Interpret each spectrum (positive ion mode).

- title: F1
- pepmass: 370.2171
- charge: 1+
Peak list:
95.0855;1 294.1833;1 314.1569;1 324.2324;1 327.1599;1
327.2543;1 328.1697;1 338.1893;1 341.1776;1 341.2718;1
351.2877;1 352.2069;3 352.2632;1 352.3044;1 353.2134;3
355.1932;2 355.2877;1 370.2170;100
Candidate ion formulas, none certain: C26H28NO+ (score 0.89, explains 51%). If right, neutral C26H27NO, [M+H]+. If C26H28NO+: assigned ions: 352.2069 C26H26N+, 338.1893 C25H24N+, 328.1697 C23H22NO+, 95.0855 C7H11+. Mass differences fit H2O to 352.2069, C3H6 to 328.1697. tR 220 s.

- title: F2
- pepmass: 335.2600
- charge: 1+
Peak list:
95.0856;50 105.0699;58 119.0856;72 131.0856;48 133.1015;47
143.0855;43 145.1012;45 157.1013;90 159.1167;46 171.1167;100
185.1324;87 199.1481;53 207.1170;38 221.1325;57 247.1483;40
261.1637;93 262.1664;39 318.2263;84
Low-mass fragments fit 145.1012 C11H13+, 133.1015 C10H13+, 131.0856 C10H11+, 119.0856 C9H11+, 105.0699 C8H9+, 95.0856 C7H11+. tR 221 s.

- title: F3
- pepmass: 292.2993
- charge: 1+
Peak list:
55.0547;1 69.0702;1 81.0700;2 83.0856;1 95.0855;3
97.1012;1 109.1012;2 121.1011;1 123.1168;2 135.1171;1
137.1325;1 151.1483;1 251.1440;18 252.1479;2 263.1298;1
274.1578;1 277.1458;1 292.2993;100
Best ion formula, uncertain: C20H38N+. A better scan would help confirm this. tR 222 s.

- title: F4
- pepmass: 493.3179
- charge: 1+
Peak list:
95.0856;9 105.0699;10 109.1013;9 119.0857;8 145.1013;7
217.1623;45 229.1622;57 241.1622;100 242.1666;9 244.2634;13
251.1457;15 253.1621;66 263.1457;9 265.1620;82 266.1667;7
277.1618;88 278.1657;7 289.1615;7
Low-mass fragments fit 145.1013 C11H13+, 119.0857 C9H11+, 109.1013 C8H13+, 105.0699 C8H9+, 95.0856 C7H11+. tR 223 s.

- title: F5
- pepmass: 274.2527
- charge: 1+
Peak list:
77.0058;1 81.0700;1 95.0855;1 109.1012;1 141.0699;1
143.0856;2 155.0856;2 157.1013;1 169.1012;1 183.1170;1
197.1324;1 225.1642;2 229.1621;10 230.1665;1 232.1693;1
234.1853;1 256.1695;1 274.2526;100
Best ion formula, uncertain: C19H32N+. tR 223 s.

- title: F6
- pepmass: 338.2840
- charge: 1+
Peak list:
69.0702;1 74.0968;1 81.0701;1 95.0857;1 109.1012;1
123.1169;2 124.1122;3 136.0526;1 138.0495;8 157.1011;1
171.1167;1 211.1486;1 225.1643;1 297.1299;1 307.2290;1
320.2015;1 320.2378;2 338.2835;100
Low-mass fragments fit 171.1167 C13H15+, 157.1011 C12H13+, 124.1122 C8H14N+, 123.1169 C9H15+, 109.1012 C8H13+, 95.0857 C7H11+, 81.0701 C6H9+, 74.0968 C4H12N+, 69.0702 C5H9+. tR 225 s.

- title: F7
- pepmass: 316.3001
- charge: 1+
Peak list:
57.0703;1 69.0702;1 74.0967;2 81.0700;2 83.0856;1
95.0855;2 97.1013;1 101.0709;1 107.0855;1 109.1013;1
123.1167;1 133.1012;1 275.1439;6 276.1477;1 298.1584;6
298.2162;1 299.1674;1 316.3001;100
Low-mass fragments fit 133.1012 C10H13+, 123.1167 C9H15+, 109.1013 C8H13+, 107.0855 C8H11+, 101.0709 C4H9N2O+, 97.1013 C7H13+, 95.0855 C7H11+, 83.0856 C6H11+, 81.0700 C6H9+, 74.0967 C4H12N+, 69.0702 C5H9+, 57.0703 C4H9+. tR 226 s.

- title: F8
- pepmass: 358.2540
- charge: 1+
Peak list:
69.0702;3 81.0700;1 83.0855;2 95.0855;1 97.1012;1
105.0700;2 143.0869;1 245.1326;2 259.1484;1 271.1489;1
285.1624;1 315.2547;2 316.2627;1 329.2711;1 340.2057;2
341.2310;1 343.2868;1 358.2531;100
Candidate ion formulas, none certain: C26H32N+ (score 0.26, explains 53%). Low-mass fragments fit 105.0700 C8H9+, 97.1012 C7H13+, 95.0855 C7H11+, 83.0855 C6H11+, 81.0700 C6H9+, 69.0702 C5H9+. tR 226 s.

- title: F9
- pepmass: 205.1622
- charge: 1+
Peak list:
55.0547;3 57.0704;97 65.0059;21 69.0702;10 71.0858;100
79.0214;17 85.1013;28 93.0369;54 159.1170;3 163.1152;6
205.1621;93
Likely formula C11H24OS ([M+H]+, ion C11H25OS+). Confidence 0.90. tR 227 s.
Peak assignments: 57.0704 C4H9+ loss of C7H16OS | 65.0059 CH5OS+ loss of C10H20 | 69.0702 C5H9+ loss of C6H16OS | 71.0858 C5H11+ loss of C6H14OS | 79.0214 C2H7OS+ loss of C9H18 | 85.1013 C6H13+ loss of C5H12OS | 93.0369 C3H9OS+ loss of C8H16 | 163.1152 C8H19OS+ loss of C3H6 | 205.1621 C11H25OS+ precursor

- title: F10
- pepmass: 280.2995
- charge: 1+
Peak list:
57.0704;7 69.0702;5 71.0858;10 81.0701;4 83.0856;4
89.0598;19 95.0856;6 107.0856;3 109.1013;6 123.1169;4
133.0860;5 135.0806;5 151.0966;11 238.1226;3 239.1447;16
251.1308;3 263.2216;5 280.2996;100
Low-mass fragments fit 123.1169 C9H15+, 109.1013 C8H13+, 95.0856 C7H11+, 83.0856 C6H11+, 81.0701 C6H9+, 71.0858 C5H11+, 69.0702 C5H9+, 57.0704 C4H9+. tR 228 s.

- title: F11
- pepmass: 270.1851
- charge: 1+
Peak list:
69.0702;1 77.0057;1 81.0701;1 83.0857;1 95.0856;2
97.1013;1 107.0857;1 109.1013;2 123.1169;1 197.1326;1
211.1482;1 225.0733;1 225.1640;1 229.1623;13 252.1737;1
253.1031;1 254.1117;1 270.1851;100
Best ion formula, uncertain: C18H24NO+. tR 229 s.

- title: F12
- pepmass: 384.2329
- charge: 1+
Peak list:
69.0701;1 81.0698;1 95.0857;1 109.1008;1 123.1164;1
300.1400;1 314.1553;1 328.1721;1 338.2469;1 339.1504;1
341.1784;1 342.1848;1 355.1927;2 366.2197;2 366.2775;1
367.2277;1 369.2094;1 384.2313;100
Mass differences fit C3H6 to 342.1848. Low-mass fragments fit 123.1164 C9H15+, 109.1008 C8H13+, 95.0857 C7H11+, 81.0698 C6H9+, 69.0701 C5H9+. tR 229 s.

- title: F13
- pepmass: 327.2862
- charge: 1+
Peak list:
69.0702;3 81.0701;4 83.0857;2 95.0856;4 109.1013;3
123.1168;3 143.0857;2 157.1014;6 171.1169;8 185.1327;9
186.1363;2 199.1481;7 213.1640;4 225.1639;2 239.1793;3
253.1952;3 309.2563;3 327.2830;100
Low-mass fragments fit 123.1168 C9H15+, 109.1013 C8H13+, 95.0856 C7H11+, 83.0857 C6H11+, 81.0701 C6H9+, 69.0702 C5H9+. tR 230 s.

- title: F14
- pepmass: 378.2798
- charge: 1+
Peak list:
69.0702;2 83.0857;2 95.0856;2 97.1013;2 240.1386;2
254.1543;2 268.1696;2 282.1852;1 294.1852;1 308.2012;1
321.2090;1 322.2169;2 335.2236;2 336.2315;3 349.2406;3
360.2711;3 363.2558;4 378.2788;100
Mass differences fit C3H6 to 336.2315, C4H8 to 322.2169. Low-mass fragments fit 97.1013 C7H13+, 95.0856 C7H11+, 83.0857 C6H11+, 69.0702 C5H9+. tR 232 s.

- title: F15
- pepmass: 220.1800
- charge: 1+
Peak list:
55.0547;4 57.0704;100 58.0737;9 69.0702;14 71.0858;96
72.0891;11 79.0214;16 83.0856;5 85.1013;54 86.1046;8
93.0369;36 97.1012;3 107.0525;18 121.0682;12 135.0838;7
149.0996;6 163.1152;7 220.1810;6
Likely formula C12H26OS ([M+H]+, ion C12H27OS+). The selected precursor is its M+1 isotope peak. Confidence 0.86. tR 234 s.

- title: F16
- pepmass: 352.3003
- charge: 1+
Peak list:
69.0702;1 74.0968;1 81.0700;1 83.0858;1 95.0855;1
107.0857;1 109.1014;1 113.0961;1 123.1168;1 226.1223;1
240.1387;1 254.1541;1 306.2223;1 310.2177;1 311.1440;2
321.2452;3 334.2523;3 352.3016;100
Low-mass fragments fit 123.1168 C9H15+, 109.1014 C8H13+, 107.0857 C8H11+, 95.0855 C7H11+, 83.0858 C6H11+, 81.0700 C6H9+, 74.0968 C4H12N+, 69.0702 C5H9+. tR 234 s.

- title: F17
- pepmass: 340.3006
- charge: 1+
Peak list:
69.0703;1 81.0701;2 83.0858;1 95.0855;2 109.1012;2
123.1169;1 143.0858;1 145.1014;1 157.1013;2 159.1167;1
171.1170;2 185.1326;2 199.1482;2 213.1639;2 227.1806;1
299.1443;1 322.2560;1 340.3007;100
Best ion formula, uncertain: C24H38N+. Confidence 0.82. tR 235 s.
Peak assignments: 69.0703 C5H9+ | 81.0701 C6H9+ | 83.0858 C6H11+ | 95.0855 C7H11+ | 109.1012 C8H13+ | 123.1169 C9H15+ | 143.0858 C11H11+ loss of C13H27N | 145.1014 C11H13+ loss of C13H25N | 157.1013 C12H13+ loss of C12H25N | 159.1167 C12H15+ loss of C12H23N | 171.1170 C13H15+ loss of C11H23N | 185.1326 C14H17+ loss of C10H21N | 199.1482 C15H19+ loss of C9H19N | 213.1639 C16H21+ loss of C8H17N | 227.1806 C17H23+ loss of C7H15N | 340.3007 C24H38N+ precursor

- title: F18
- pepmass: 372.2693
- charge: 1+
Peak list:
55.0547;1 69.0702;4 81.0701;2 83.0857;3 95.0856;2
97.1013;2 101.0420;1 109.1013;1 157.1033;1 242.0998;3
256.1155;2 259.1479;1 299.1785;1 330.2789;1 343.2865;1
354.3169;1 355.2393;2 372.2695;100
Best ion formula, uncertain: C22H39NNaS+. tR 237 s.

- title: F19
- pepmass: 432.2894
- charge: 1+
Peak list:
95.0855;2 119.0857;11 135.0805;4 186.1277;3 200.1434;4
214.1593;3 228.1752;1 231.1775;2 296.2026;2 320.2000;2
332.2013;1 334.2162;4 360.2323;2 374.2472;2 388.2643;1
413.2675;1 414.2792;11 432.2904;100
Best ion formula, uncertain: C29H38NO2+. Confidence 0.81. tR 238 s.
Peak assignments: 95.0855 C7H11+ | 119.0857 C9H11+ | 135.0805 C9H11O+ | 186.1277 C13H16N+ | 200.1434 C14H18N+ | 214.1593 C15H20N+ | 228.1752 C16H22N+ | 296.2026 C20H26NO+ loss of C9H12O | 320.2000 C22H26NO+ loss of C7H12O | 332.2013 C23H26NO+ loss of C6H12O | 334.2162 C23H28NO+ loss of C6H10O | 360.2323 C25H30NO+ loss of C4H8O | 374.2472 C26H32NO+ loss of C3H6O | 388.2643 C27H34NO+ loss of C2H4O | 414.2792 C29H36NO+ loss of H2O | 432.2904 C29H38NO2+ precursor

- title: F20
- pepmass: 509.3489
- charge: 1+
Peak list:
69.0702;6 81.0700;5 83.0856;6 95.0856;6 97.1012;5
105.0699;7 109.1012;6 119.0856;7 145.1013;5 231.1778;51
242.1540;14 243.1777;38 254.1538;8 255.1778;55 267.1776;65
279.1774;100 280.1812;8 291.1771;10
Possibly a dimer of the ion at 255.1778. Low-mass fragments fit 145.1013 C11H13+, 119.0856 C9H11+, 109.1012 C8H13+, 105.0699 C8H9+, 97.1012 C7H13+, 95.0856 C7H11+, 83.0856 C6H11+, 81.0700 C6H9+, 69.0702 C5H9+. tR 239 s.

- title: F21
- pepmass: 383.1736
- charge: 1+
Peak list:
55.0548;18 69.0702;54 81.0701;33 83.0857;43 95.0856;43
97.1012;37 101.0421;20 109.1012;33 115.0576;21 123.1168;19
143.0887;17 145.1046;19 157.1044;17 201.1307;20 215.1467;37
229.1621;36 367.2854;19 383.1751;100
Best ion formula, uncertain: C23H24N2NaO2+. This ion alone may not settle the call. tR 242 s.

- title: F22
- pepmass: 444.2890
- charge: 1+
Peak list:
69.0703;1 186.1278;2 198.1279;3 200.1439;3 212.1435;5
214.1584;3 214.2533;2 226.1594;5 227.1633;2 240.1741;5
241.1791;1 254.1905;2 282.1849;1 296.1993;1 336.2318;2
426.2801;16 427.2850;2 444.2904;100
Candidate ion formulas, none certain: C30H38NO2+ (score 0.86, explains 89%); C22H42N3O4S+ (score 0.14, explains 96%). If C30H38NO2+: main product ions: 426.2801 C30H36NO+, 336.2318 C23H30NO+, 282.1849 C19H24NO+, 254.1905 C18H24N+, 240.1741 C17H22N+, 226.1594 C16H20N+, 214.1584 C15H20N+, 212.1435 C15H18N+, 200.1439 C14H18N+, 198.1279 C14H16N+, 186.1278 C13H16N+, 69.0703 C5H9+. Mass differences fit H2O to 426.2801. tR 242 s.

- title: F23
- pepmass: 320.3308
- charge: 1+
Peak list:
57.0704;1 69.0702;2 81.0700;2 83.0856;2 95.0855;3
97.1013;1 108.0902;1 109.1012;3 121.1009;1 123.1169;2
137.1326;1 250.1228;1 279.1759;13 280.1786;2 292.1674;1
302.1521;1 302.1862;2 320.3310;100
Low-mass fragments fit 137.1326 C10H17+, 123.1169 C9H15+, 121.1009 C9H13+, 109.1012 C8H13+, 97.1013 C7H13+, 95.0855 C7H11+, 83.0856 C6H11+, 81.0700 C6H9+, 69.0702 C5H9+, 57.0704 C4H9+. tR 245 s.

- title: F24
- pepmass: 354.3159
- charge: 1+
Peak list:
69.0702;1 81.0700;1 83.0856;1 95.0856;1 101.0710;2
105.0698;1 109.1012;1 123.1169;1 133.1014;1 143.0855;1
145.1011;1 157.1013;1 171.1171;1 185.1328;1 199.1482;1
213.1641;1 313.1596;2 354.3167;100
Low-mass fragments fit 171.1171 C13H15+, 157.1013 C12H13+, 145.1011 C11H13+, 143.0855 C11H11+, 133.1014 C10H13+, 123.1169 C9H15+, 109.1012 C8H13+, 105.0698 C8H9+, 101.0710 C4H9N2O+, 95.0856 C7H11+, 83.0856 C6H11+, 81.0700 C6H9+, 69.0702 C5H9+. tR 245 s.

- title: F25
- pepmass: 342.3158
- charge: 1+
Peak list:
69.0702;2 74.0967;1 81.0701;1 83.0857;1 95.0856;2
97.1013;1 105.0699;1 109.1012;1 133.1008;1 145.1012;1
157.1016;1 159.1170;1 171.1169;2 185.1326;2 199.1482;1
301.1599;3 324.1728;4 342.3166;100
Low-mass fragments fit 171.1169 C13H15+, 159.1170 C12H15+, 157.1016 C12H13+, 145.1012 C11H13+, 133.1008 C10H13+, 109.1012 C8H13+, 105.0699 C8H9+, 97.1013 C7H13+, 95.0856 C7H11+, 83.0857 C6H11+, 81.0701 C6H9+, 74.0967 C4H12N+, 69.0702 C5H9+. tR 246 s.

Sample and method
Source given for the study: environmental samples
Instrument: Q Exactive
Study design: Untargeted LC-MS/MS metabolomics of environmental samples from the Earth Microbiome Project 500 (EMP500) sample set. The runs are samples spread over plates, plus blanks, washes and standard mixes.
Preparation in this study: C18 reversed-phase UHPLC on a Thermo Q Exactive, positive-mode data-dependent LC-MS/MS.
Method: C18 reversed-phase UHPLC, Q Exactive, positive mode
Dataset: EMP 500 Metabolomics
